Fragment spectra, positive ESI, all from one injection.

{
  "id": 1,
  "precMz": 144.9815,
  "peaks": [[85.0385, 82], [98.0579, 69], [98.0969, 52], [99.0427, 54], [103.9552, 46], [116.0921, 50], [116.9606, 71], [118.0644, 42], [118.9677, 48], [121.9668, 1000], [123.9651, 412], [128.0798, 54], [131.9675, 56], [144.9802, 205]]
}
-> Best ion formula, uncertain: C2H7ClO3P+. This scan alone may not settle the call. Much of the strong signal is not assigned to this ion. Retention time: 7.2 min.

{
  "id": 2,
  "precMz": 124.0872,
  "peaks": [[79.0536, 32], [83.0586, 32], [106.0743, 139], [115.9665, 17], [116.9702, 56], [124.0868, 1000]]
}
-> Best ion formula, uncertain: C6H10N3+. Retention time: 7.4 min.

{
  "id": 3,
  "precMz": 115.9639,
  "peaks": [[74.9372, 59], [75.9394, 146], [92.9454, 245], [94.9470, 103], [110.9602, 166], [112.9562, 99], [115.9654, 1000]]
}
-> Likely inorganic or metal-containing ion. This scan alone may not settle the call. Confidence 0.70. Retention time: 7.5 min.

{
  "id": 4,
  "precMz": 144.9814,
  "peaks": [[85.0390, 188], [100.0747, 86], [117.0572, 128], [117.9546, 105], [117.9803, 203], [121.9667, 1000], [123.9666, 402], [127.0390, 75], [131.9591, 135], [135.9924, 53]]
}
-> Likely inorganic or metal-containing ion. Confidence 0.80. Retention time: 7.7 min.

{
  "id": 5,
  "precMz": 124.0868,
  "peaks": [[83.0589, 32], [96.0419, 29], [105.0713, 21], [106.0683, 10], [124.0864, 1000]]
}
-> Best ion formula, uncertain: C6H10N3+. Retention time: 7.9 min.

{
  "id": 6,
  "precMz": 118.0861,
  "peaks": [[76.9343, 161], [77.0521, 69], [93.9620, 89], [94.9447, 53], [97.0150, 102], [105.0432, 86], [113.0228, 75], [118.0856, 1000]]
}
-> Best ion formula, uncertain: C5H12NO2+. Retention time: 8.0 min.

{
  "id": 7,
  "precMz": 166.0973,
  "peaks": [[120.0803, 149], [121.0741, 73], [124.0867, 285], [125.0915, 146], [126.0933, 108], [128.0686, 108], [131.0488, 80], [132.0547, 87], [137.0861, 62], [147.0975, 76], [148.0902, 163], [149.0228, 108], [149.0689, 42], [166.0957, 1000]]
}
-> Neutral losses: C2H2O to 124.0867. Fragment formulas: 149.0689 C8H9N2O+, 132.0547 C7H6N3+, 124.0867 C6H10N3+, 121.0741 C7H9N2+. Best ion formula, uncertain: C8H12N3O+. Retention time: 8.2 min.

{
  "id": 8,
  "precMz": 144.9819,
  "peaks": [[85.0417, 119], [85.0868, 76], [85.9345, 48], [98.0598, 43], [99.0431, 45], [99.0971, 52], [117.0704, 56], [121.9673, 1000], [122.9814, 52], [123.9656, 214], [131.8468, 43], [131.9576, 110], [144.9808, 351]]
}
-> Likely inorganic or metal-containing ion. Confidence 0.80. Retention time: 8.4 min.

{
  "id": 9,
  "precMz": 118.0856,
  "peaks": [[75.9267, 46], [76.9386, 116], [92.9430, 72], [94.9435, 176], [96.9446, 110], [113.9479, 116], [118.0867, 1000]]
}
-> Composition C5H12NO2+; not identified further. This scan alone may not settle the call. Retention time: 8.6 min.

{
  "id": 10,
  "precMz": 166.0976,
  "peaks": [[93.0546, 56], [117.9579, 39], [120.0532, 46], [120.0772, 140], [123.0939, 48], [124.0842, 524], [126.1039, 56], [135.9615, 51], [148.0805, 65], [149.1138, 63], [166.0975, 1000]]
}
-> Best ion formula, uncertain: C8H12N3O+. This scan alone may not settle the call. Retention time: 8.7 min.

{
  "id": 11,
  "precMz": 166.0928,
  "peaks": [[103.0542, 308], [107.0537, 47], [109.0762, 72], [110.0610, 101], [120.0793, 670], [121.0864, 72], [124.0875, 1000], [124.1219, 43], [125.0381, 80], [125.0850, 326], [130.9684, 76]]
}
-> Formula: undetermined. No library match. Retention time: 8.7 min.

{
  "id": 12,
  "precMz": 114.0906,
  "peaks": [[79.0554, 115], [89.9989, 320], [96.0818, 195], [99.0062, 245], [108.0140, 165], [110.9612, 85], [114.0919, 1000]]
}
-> Composition C6H12NO+; not identified further. This scan alone may not settle the call. Retention time: 8.8 min.

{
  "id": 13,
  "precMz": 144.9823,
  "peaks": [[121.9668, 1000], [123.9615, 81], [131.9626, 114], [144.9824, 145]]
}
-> Likely inorganic or metal-containing ion. Confidence 0.80. Retention time: 8.9 min.

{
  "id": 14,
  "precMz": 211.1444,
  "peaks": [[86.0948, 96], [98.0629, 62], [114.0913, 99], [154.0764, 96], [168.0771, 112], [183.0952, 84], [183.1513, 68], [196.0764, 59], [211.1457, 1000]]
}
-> Main product ions: 114.0913 C6H12NO+, 86.0948 C5H12N+. Composition C11H19N2O2+; not identified further. Retention time: 9.1 min.

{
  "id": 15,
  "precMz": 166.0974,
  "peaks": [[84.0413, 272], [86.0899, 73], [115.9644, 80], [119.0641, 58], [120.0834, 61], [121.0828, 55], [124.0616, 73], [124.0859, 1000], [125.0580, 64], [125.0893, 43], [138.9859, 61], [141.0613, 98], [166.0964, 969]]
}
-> Neutral losses: C2H2O to 124.0859. Ion C8H12N3O+, likely [M+H]+ of C8H11N3O; structure open. This scan alone may not settle the call. Confidence 0.93. Retention time: 9.3 min.
Ranked candidates for C8H11N3O [M+H]+: N-(2,5-dimethylpyrimidin-4-yl)acetamide, CC(=O)Nc1nc(C)ncc1C (in silico) (0.07); CC(=O)Nc1cnc(C)nc1C (in silico) (0.06); 1-(4,6-dimethyl-1,3,5-triazin-2-yl)propan-2-one, CC(=O)Cc1nc(C)nc(C)n1 (0.03); something else (0.84)

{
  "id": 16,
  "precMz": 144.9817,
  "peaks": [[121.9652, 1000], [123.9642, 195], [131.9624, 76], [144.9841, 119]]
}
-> Likely inorganic or metal-containing ion. Confidence 0.80. Retention time: 9.5 min.

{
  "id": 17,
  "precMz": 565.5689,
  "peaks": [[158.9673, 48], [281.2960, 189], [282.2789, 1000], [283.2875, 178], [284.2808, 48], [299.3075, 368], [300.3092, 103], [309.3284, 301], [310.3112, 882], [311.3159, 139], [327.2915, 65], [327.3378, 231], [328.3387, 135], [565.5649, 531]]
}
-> Fragments: 310.3112 C20H40NO+, 282.2789 C18H36NO+. Likely N-[2-(hexadecanoylamino)ethyl]octadecanamide, CCCCCCCCCCCCCCCCCC(=O)NCCNC(=O)CCCCCCCCCCCCCCC or a close isomer (C36H72N2O2, [M+H]+). Confidence 0.72. Retention time: 9.6 min.
Ranked candidates for C36H72N2O2 [M+H]+: N-[2-(hexadecanoylamino)ethyl]octadecanamide, CCCCCCCCCCCCCCCCCC(=O)NCCNC(=O)CCCCCCCCCCCCCCC (0.72); something else (0.28)

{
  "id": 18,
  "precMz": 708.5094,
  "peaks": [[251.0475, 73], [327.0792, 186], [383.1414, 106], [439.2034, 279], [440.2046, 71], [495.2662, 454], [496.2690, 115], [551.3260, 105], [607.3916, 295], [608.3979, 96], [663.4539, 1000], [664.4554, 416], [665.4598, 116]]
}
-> Neutral losses: C2H7N to 663.4539. Ranked ion formulas (unconfirmed): C37H76NO7P2+ 0.16. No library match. Retention time: 9.8 min.

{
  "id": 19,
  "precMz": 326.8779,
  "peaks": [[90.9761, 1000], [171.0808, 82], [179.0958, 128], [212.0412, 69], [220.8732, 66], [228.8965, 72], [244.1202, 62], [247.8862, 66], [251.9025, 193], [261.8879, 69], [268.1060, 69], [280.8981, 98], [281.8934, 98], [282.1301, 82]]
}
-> Likely salt cluster ion: C2H6O6Cl2Na4K+. This scan alone may not settle the call. Confidence 0.92. Retention time: 9.9 min.

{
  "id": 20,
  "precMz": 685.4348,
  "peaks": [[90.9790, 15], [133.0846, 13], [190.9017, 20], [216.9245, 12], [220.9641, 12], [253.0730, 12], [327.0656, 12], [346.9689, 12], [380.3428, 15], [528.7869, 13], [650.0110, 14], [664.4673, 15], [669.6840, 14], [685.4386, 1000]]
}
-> Best ion formula, uncertain: C42H63NaO4P+. This ion alone may not settle the call. Retention time: 9.9 min.

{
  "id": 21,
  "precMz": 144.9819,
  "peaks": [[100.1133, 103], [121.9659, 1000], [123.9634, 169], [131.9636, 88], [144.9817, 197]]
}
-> Likely inorganic or metal-containing ion. Confidence 0.80. Retention time: 10.0 min.

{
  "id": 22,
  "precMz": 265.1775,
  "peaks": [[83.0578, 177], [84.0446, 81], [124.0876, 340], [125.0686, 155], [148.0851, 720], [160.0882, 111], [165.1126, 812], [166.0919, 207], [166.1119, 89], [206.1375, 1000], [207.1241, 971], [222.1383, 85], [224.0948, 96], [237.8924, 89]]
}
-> Best ion formula, uncertain: C12H21N6O+. This ion alone may not settle the call. Confidence 0.62. Retention time: 10.0 min.

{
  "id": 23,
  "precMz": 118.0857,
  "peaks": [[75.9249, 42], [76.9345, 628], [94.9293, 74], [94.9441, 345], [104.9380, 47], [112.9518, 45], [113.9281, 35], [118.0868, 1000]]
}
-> Composition C5H12NO2+; not identified further. This scan alone may not settle the call. Retention time: 10.0 min.

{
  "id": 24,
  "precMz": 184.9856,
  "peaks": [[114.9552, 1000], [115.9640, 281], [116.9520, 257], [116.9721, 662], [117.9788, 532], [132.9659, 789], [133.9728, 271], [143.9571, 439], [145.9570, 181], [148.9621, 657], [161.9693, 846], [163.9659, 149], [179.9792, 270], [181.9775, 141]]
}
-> Likely inorganic or metal-containing ion. Confidence 0.80. Retention time: 10.0 min.

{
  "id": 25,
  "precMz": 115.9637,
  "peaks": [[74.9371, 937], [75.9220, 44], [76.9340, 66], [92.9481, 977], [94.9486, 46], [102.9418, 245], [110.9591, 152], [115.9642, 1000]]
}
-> Likely inorganic or metal-containing ion. Confidence 0.80. Retention time: 10.0 min.

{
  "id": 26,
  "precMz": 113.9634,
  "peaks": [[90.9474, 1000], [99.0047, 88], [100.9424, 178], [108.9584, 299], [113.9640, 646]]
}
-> Likely inorganic or metal-containing ion. Confidence 0.80. Retention time: 10.1 min.

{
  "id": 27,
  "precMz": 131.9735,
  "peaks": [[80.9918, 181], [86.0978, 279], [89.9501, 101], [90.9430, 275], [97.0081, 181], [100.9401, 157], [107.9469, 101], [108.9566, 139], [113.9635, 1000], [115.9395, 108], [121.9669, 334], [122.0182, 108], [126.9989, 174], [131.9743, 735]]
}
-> Likely inorganic or metal-containing ion. This scan alone may not settle the call. Confidence 0.78. Retention time: 10.1 min.

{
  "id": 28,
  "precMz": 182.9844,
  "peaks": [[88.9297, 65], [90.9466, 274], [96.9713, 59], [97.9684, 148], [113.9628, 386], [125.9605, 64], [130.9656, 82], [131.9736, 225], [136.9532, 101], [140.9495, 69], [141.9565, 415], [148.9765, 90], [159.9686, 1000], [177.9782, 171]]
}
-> Likely inorganic or metal-containing ion. Confidence 0.80. Retention time: 10.1 min.

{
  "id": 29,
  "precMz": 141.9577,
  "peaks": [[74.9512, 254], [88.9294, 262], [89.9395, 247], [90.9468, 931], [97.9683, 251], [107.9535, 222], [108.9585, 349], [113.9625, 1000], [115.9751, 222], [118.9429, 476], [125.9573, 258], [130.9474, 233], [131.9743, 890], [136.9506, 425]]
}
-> Likely inorganic or metal-containing ion. Confidence 0.80. Retention time: 10.1 min.

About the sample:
Organism listed for the study: Escherichia coli
MS platform: maXis 4G
Preparation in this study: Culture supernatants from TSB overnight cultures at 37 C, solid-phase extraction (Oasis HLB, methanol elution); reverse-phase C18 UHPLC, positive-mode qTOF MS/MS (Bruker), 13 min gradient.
Extract: solid-phase extraction, methanol eluate
Medium: tryptic soy broth
Material: culture supernatant
Data set: AMG Bloom Attack
Keywords: bacteria, cultures, bloom
